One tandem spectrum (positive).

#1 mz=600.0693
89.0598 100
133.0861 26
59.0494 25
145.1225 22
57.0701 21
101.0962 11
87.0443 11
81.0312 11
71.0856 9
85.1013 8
Fragments with one fitting formula: 145.1225 C8H17O2+, 133.0861 C6H13O3+, 101.0962 C6H13O+, 89.0598 C4H9O2+, 87.0443 C4H7O2+, 85.1013 C6H13+, 71.0856 C5H11+, 59.0494 C3H7O+, 57.0701 C4H9+. Retention time: 1230 s.

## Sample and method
Acquired on: Q Exactive HF
Preparation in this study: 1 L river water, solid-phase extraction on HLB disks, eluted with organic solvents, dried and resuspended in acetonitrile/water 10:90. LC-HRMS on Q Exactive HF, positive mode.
Setting: river, Luxembourg monitoring
Method: LC-HRMS Q Exactive HF, positive mode
Material: river surface water
Extract: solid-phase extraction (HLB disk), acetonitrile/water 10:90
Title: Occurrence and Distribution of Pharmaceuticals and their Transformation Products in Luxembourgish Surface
Tags: non-target screening, MetFrag, open source, cheminformatics, transformation products, HRMS
